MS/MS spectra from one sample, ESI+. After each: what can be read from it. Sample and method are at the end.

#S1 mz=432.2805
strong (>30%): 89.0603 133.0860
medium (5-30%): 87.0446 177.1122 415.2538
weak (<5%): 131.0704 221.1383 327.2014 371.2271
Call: [M+NH4]+ of C18H38O10, probably Nonaethylene glycol, OCCOCCOCCOCCOCCOCCOCCOCCOCCO. Likely class: Organooxygen compounds. (p = 0.88). It comes off at 231 s.
Peaks: 415.2538 C18H39O10+ loss of NH3; 177.1122 C8H17O4+ (*CCOCCOCCOCCO); 133.0860 C6H13O3+ (*CCOCCOCCO); 89.0603 C4H9O2+ (*CCOCCO); 87.0446 C4H7O2+
Ranked candidates for C18H38O10 [M+NH4]+: 0.88 Nonaethylene glycol, OCCOCCOCCOCCOCCOCCOCCOCCOCCO; 0.12 something else

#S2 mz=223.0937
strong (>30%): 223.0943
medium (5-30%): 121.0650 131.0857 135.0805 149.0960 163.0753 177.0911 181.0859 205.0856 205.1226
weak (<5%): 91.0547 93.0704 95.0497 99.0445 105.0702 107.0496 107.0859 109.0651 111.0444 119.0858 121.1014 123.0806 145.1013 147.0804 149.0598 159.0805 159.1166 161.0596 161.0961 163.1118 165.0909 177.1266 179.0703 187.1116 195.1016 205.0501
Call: C10H16NaO4+; most likely C10H16O4 as [M+Na]+. No structure assigned. This scan alone may not settle the call. (p = 0.81). It comes off at 232 s.
Peaks: 223.0943 C10H16NaO4+ (precursor); 181.0859 C10H13O3+ loss of H3NaO; 165.0909 C10H13O2+ loss of H3NaO2; 163.0753 C10H11O2+ loss of H5NaO2; 149.0960 C10H13O+ loss of H3NaO3; 149.0598 C9H9O2+ loss of CH7NaO2; 147.0804 C10H11O+ loss of H5NaO3; 131.0857 C10H11+ loss of H5NaO4; 121.0650 C8H9O+; 119.0858 C9H11+; 111.0444 C6H7O2+; 109.0651 C7H9O+; 107.0859 C8H11+; 107.0496 C7H7O+; 105.0702 C8H9+; 99.0445 C5H7O2+; 95.0497 C6H7O+; 93.0704 C7H9+; 91.0547 C7H7+
Ranked candidates for C10H16O4 [M+Na]+: 0.08 Camphoric acid, CC1(C(=O)O)CCC(C(=O)O)C1(C)C; 0.92 something else

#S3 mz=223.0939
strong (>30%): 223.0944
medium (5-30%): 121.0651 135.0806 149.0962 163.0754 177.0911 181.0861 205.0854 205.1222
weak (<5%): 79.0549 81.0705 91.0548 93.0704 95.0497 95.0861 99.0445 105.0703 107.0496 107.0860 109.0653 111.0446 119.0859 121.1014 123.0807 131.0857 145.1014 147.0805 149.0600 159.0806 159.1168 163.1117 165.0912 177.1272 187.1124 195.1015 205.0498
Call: Ion formula probably C10H16NaO4+. (p = 0.68). It comes off at 237 s.
Peaks: 223.0944 C10H16NaO4+ (precursor); 181.0861 C10H13O3+ loss of H3NaO; 165.0912 C10H13O2+ loss of H3NaO2; 163.0754 C10H11O2+ loss of H5NaO2; 149.0962 C10H13O+ loss of H3NaO3; 149.0600 C9H9O2+ loss of CH7NaO2; 147.0805 C10H11O+ loss of H5NaO3; 131.0857 C10H11+ loss of H5NaO4; 121.0651 C8H9O+; 119.0859 C9H11+; 111.0446 C6H7O2+; 109.0653 C7H9O+; 107.0860 C8H11+; 107.0496 C7H7O+; 105.0703 C8H9+; 99.0445 C5H7O2+; 95.0861 C7H11+; 95.0497 C6H7O+; 93.0704 C7H9+; 91.0548 C7H7+; 81.0705 C6H9+; 79.0549 C6H7+

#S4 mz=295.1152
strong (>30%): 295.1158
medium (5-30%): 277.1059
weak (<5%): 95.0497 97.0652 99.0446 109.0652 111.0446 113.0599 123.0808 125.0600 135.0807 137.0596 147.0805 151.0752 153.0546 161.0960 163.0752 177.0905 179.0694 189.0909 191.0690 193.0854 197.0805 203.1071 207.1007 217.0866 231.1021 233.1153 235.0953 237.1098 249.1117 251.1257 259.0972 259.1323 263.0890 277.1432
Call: C13H20NaO6+; most likely C13H20O6 as [M+Na]+. No structure assigned. (p = 0.85). It comes off at 240 s.
Peaks: 295.1158 C13H20NaO6+ (precursor); 277.1059 C13H18NaO5+ loss of H2O; 263.0890 C12H16NaO5+ loss of CH4O; 251.1257 C12H20NaO4+ loss of CO2; 237.1098 C11H18NaO4+ loss of C2H2O2; 235.0953 C11H16NaO4+ loss of C2H4O2; 233.1153 C12H18NaO3+ loss of CH2O3; 217.0866 C13H13O3+ loss of H7NaO3; 207.1007 C10H16NaO3+ loss of C3H4O3; 203.1071 C13H15O2+ loss of H5NaO4; 191.0690 C9H12NaO3+; 189.0909 C12H13O2+; 179.0694 C8H12NaO3+; 163.0752 C10H11O2+; 161.0960 C11H13O+; 153.0546 C8H9O3+; 151.0752 C9H11O2+; 147.0805 C10H11O+; 137.0596 C8H9O2+; 125.0600 C7H9O2+; 113.0599 C6H9O2+; 111.0446 C6H7O2+; 109.0652 C7H9O+; 99.0446 C5H7O2+; 97.0652 C6H9O+; 95.0497 C6H7O+

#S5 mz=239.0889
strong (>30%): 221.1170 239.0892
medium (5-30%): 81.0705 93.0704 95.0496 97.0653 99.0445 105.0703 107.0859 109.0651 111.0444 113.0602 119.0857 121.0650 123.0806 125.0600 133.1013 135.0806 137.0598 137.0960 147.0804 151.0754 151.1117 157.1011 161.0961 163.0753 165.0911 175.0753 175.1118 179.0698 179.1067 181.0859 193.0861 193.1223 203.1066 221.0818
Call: Ion formula C10H16NaO5+; adduct and structure open. This ion alone may not settle the call. (p = 0.97). It comes off at 240 s.
Peaks: 239.0892 C10H16NaO5+ (precursor); 181.0859 C10H13O3+ loss of H3NaO2; 165.0911 C10H13O2+ loss of H3NaO3; 163.0753 C10H11O2+ loss of H5NaO3; 151.0754 C9H11O2+ loss of CH5NaO3; 147.0804 C10H11O+ loss of H5NaO4; 137.0960 C9H13O+; 137.0598 C8H9O2+; 125.0600 C7H9O2+; 121.0650 C8H9O+; 119.0857 C9H11+; 113.0602 C6H9O2+; 111.0444 C6H7O2+; 109.0651 C7H9O+; 107.0859 C8H11+; 105.0703 C8H9+; 99.0445 C5H7O2+; 97.0653 C6H9O+; 95.0496 C6H7O+; 93.0704 C7H9+; 81.0705 C6H9+

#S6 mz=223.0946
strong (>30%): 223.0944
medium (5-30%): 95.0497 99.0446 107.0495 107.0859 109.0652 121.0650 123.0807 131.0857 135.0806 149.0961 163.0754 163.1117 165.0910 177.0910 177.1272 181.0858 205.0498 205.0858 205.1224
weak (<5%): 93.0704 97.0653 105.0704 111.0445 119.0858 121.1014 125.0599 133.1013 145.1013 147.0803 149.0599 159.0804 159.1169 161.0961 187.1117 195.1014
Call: Ion formula probably C10H16NaO4+. (p = 0.68). It comes off at 244 s.
Peaks: 223.0944 C10H16NaO4+ (precursor); 181.0858 C10H13O3+ loss of H3NaO; 165.0910 C10H13O2+ loss of H3NaO2; 163.0754 C10H11O2+ loss of H5NaO2; 149.0961 C10H13O+ loss of H3NaO3; 149.0599 C9H9O2+ loss of CH7NaO2; 147.0803 C10H11O+ loss of H5NaO3; 131.0857 C10H11+ loss of H5NaO4; 125.0599 C7H9O2+ loss of C3H7NaO2; 121.0650 C8H9O+; 119.0858 C9H11+; 111.0445 C6H7O2+; 109.0652 C7H9O+; 107.0859 C8H11+; 107.0495 C7H7O+; 105.0704 C8H9+; 99.0446 C5H7O2+; 97.0653 C6H9O+; 95.0497 C6H7O+; 93.0704 C7H9+

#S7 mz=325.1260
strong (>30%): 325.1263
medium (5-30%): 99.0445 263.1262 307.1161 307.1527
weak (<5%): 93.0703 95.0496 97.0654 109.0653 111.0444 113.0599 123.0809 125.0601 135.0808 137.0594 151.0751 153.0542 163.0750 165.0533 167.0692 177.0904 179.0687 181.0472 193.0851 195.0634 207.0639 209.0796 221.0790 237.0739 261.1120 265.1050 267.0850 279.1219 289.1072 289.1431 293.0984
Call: Ion formula probably C14H22NaO7+. This scan alone may not settle the call. (p = 0.78). It comes off at 245 s.
Peaks: 325.1263 C14H22NaO7+ (precursor); 307.1161 C14H20NaO6+ loss of H2O; 279.1219 C13H20NaO5+ loss of CH2O2; 267.0850 C11H16NaO6+ loss of C3H6O; 265.1050 C12H18NaO5+ loss of C2H4O2; 263.1262 C13H20NaO4+ loss of CH2O3; 237.0739 C10H14NaO5+ loss of C4H8O2; 221.0790 C10H14NaO4+; 209.0796 C9H14NaO4+; 207.0639 C9H12NaO4+; 195.0634 C8H12NaO4+; 193.0851 C9H14NaO3+; 181.0472 C7H10NaO4+; 179.0687 C8H12NaO3+; 167.0692 C7H12NaO3+; 165.0533 C7H10NaO3+; 163.0750 C10H11O2+; 153.0542 C8H9O3+; 151.0751 C9H11O2+; 137.0594 C8H9O2+; 125.0601 C7H9O2+; 113.0599 C6H9O2+; 111.0444 C6H7O2+; 109.0653 C7H9O+; 99.0445 C5H7O2+; 97.0654 C6H9O+; 95.0496 C6H7O+; 93.0703 C7H9+

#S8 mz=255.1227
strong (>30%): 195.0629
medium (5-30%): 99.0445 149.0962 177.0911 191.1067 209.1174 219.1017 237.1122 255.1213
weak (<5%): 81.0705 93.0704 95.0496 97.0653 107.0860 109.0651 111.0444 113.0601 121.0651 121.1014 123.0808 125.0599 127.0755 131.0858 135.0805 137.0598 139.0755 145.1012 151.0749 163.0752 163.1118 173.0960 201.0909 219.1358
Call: C13H19O5+; most likely C13H18O5 as [M+H]+. No structure assigned. Some main peaks are unassigned, so the spectrum may be mixed. It comes off at 245 s.

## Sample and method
Organism listed for the study: Lingulodinium
MS platform: Q Exactive
Method: positive mode
Setting: coastal pier, red tide bloom
Material: sea spray aerosol (PPL extracted)
Project: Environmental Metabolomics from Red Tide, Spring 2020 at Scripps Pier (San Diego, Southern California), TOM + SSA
